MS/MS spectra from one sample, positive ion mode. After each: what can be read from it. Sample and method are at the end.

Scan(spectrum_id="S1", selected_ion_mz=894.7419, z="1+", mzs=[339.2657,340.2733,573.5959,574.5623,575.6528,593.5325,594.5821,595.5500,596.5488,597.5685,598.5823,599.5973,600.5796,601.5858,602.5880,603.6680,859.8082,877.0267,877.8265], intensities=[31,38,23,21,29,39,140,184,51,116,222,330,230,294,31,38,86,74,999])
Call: Ion formula probably C57H98NO6+. The selected precursor is its M+2 isotope peak. Elutes at 1591 s.

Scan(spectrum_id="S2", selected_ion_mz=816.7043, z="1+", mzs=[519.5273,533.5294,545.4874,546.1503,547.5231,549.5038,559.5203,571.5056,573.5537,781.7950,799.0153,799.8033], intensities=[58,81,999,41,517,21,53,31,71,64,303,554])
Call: Ion formula probably C51H94NO6+. Much of the strong signal is not assigned to this ion. Elutes at 1583 s.

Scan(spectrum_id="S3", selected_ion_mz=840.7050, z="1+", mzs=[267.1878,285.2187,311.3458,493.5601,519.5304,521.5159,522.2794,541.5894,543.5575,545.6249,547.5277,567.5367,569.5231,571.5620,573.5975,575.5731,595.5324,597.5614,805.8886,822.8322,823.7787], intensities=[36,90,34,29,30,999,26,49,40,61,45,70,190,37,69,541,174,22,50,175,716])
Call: Ion formula probably C53H94NO6+. Class: Glycerolipids. Elutes at 1585 s.

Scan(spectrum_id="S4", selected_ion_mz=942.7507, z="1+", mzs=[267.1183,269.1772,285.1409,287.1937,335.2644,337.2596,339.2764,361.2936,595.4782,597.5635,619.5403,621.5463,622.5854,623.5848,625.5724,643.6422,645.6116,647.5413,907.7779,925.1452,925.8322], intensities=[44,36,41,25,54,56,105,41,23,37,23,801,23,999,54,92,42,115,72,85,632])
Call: Ion formula probably C61H100NO6+. Class: Glycerolipids. Elutes at 1587 s.

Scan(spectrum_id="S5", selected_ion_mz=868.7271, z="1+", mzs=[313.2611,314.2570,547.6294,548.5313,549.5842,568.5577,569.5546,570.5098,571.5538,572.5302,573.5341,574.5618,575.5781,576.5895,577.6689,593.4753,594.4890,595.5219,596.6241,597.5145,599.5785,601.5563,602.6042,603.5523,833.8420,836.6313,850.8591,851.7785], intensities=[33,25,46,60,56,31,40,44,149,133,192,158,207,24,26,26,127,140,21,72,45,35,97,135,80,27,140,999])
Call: Ion formula probably C55H96NO6+. The selected precursor is its M+2 isotope peak. Elutes at 1591 s.

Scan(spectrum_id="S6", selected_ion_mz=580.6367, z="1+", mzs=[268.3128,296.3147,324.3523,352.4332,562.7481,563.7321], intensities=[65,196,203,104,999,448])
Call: Reads as inorganic or metal-containing ion. A better scan would help confirm this. Elutes at 1592 s.

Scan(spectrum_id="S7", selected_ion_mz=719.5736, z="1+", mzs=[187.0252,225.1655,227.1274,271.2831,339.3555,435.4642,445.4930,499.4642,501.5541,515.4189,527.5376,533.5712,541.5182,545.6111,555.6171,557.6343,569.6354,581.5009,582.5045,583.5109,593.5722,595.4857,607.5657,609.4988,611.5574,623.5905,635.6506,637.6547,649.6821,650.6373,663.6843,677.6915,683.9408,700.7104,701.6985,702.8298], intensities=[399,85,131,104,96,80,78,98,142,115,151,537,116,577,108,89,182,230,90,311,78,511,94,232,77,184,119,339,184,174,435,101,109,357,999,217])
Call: The ion is C51H75O2+. A better scan would help confirm this. Much of the strong signal is not assigned to this ion. Elutes at 1585 s.

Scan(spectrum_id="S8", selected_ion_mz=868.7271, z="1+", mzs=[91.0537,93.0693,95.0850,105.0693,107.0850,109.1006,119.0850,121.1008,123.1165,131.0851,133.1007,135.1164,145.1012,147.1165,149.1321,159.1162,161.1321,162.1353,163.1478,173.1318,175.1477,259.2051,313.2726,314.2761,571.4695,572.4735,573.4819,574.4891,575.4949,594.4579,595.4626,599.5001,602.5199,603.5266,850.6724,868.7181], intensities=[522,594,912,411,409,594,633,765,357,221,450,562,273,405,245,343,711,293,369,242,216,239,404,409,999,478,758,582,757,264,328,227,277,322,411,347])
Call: Ion formula probably C55H96NO6+. Elutes at 1591 s.

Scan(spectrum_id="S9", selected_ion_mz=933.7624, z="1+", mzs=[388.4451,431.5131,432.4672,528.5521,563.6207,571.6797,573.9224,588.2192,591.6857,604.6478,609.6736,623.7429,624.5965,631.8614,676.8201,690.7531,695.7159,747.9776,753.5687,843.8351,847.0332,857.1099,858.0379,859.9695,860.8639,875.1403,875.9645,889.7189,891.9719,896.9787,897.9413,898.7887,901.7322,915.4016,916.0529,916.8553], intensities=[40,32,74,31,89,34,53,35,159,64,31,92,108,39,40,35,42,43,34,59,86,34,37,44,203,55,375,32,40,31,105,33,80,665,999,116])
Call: Ion formula probably C59H101N2O6+. Another ion of the same compound would help confirm this. Elutes at 1583 s.

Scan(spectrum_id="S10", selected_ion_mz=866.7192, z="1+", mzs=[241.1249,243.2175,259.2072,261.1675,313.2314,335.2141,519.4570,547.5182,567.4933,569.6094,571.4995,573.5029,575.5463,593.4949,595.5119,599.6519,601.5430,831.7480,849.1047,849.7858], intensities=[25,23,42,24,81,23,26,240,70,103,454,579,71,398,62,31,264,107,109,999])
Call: Ion formula probably C55H96NO6+. Elutes at 1589 s.

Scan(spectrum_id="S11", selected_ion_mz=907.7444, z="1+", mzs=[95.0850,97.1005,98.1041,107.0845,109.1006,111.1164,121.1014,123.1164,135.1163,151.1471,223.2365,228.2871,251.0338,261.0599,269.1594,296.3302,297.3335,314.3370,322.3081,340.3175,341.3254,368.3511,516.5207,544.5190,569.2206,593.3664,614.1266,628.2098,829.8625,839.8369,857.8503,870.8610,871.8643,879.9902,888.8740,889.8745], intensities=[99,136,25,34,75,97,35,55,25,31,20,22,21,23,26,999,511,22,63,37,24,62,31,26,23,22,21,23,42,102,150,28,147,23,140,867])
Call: Ion formula probably C57H99N2O6+. Another ion of the same compound would help confirm this. Much of the strong signal is not assigned to this ion. Elutes at 1589 s.

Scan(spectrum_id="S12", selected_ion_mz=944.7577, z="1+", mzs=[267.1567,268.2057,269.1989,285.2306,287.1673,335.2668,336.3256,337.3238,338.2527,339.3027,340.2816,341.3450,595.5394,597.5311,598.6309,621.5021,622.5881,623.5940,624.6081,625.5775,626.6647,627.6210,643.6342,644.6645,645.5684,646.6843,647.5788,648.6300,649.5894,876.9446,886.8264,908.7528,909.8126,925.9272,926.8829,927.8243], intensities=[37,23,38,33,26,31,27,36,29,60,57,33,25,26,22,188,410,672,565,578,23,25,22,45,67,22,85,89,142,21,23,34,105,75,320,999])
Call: Ion formula probably C61H100NO6+. The selected precursor is its M+2 isotope peak. Elutes at 1587 s.

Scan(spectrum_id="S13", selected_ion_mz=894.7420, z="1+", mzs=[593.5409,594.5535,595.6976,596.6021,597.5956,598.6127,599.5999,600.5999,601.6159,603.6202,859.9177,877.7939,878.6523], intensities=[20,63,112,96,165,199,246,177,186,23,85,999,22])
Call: Ion formula probably C57H98NO6+. The selected precursor is its M+2 isotope peak. Elutes at 1581 s.

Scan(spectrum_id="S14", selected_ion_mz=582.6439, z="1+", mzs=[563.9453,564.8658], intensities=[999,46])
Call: Reads as inorganic or metal-containing ion. A better scan would help confirm this. Elutes at 1585 s.

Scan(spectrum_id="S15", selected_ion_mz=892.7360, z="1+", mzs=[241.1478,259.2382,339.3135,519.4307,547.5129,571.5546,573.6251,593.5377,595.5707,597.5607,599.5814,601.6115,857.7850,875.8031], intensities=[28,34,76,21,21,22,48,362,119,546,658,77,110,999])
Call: Ion formula probably C57H98NO6+. Elutes at 1590 s.

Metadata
Source given for the study: soil microbial community
Instrument: LTQ Orbitrap Velos Pro
Material: arid grassland soil
Time: 20 min after wet-up
Method: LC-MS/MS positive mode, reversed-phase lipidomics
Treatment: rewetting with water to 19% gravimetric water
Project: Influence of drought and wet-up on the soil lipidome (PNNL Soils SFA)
Tags: soil lipidomics, drought, wet-up
Repository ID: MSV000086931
